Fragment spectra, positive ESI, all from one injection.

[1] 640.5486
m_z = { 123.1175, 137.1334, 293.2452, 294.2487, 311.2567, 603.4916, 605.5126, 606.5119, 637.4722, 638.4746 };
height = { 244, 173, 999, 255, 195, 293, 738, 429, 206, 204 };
Neutral losses: H2O + NH3 to 605.5126. Small ions: 123.1175 C9H15+. Elutes at 12.8 min.

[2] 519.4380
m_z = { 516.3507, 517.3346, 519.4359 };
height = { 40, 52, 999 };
The ion is C31H60NaO4+. This ion alone may not settle the call. Elutes at 13.0 min.

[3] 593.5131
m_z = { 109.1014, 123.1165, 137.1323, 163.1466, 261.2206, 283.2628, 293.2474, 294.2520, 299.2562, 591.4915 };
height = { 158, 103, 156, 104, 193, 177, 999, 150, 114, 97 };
Ion formula probably C37H69O5+. (p = 0.79). Elutes at 13.0 min.
Annotated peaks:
  299.2562 = C18H35O3+
  293.2474 = C19H33O2+
  283.2628 = C18H35O2+
  261.2206 = C18H29O+
  137.1323 = C10H17+
  123.1165 = C9H15+
  109.1014 = C8H13+

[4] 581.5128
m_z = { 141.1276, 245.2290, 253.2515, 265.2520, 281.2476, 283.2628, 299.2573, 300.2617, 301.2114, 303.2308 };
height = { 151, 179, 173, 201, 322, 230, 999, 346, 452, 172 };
Likely formula C36H68O5 ([M+H]+, ion C36H69O5+). (p = 0.76). Elutes at 13.0 min.
Annotated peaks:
  303.2308 = C20H31O2+
  299.2573 = C18H35O3+
  283.2628 = C18H35O2+
  281.2476 = C18H33O2+
  265.2520 = C18H33O+
  253.2515 = C17H33O+
  141.1276 = C9H17O+

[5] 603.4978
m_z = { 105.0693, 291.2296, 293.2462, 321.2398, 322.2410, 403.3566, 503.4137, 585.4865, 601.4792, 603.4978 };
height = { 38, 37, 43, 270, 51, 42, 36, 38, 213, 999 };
Ion formula probably C38H67O5+. This ion alone may not settle the call. Elutes at 13.0 min.

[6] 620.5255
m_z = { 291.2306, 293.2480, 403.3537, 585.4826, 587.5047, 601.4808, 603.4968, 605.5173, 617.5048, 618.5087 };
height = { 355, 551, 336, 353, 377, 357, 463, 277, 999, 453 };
Ion formula probably C38H70NO5+. Elutes at 13.0 min.

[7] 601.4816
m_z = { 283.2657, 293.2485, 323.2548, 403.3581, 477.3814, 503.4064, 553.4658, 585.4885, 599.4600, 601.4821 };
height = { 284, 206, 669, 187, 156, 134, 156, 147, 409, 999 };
Ion formula probably C38H65O5+. This scan alone may not settle the call. Elutes at 13.1 min.

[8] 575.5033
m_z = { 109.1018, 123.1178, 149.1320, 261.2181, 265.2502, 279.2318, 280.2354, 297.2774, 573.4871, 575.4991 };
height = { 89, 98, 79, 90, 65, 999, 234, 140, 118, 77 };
Ion formula probably C37H67O4+. (p = 0.80). Elutes at 13.2 min.
Annotated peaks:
  575.4991 = C37H67O4+ (precursor)
  297.2774 = C19H37O2+
  279.2318 = C18H31O2+
  149.1320 = C11H17+
  109.1018 = C8H13+

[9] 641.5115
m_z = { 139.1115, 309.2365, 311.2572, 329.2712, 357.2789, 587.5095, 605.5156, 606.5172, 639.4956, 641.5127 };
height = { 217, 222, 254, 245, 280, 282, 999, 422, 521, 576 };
No annotation. Elutes at 13.2 min.

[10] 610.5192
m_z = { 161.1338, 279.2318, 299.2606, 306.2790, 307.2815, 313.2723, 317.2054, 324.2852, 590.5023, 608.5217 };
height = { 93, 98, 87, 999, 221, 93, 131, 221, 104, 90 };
Ion formula probably C40H68NO3+. (p = 0.54). Elutes at 13.3 min.
Annotated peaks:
  313.2723 = C19H37O3+
  306.2790 = C20H36NO+
  279.2318 = C18H31O2+

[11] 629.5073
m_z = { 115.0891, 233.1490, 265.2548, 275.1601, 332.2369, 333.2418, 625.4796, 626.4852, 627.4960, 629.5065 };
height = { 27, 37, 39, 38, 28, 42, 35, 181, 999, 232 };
Ion formula probably C38H70NaO5+. Elutes at 13.4 min.

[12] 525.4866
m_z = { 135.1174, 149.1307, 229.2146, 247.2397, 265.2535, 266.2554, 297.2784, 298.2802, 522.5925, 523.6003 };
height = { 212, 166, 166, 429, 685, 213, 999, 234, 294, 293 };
Small ions: 135.1174 C10H15+. Elutes at 13.4 min.

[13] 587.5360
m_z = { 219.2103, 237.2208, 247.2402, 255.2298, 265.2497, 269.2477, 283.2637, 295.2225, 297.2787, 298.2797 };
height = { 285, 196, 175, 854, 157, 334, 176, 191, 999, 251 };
No confident match or formula. Elutes at 13.4 min.

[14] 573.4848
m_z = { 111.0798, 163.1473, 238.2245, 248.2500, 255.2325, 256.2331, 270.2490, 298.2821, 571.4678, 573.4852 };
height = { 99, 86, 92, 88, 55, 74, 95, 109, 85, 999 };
The ion is C35H66NaO4+. This ion alone may not settle the call. Elutes at 13.5 min.

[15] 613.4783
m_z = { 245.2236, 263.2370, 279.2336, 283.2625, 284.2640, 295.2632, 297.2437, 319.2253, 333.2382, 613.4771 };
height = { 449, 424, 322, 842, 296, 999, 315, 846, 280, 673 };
Unknown. Elutes at 13.5 min.

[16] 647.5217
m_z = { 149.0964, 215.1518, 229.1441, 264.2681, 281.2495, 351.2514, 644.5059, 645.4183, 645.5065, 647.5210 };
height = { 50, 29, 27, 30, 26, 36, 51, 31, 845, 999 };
Small ions: 149.0964 C10H13O+. Tentative formulas, best first: C35H71N2O8+, score 0.17. Elutes at 13.5 min.

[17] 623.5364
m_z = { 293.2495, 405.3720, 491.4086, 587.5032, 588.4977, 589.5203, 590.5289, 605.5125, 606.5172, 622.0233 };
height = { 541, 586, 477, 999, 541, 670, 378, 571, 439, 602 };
Neutral losses: H2O + NH3 to 588.4977. Elutes at 13.5 min.

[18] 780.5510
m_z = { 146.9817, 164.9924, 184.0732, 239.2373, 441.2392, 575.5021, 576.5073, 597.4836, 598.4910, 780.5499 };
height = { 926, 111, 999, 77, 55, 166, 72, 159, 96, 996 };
Ion formula probably C42H80NNaO8P+. (p = 0.64). Elutes at 13.6 min.
Annotated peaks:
  780.5499 = C42H80NNaO8P+ (precursor)
  598.4910 = C33H70NNaO4P+ loss of C9H10O4
  239.2373 = C16H31O+
  164.9924 = C2H7NaO5P+
  146.9817 = C2H5NaO4P+

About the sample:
Species: Homo sapiens
Instrument: maXis
Study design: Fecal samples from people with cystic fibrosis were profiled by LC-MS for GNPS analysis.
Run details: clinical group: cystic fibrosis; material: feces
Project: CF Fecal study
Keywords: cystic fibrosis, fecal
MassIVE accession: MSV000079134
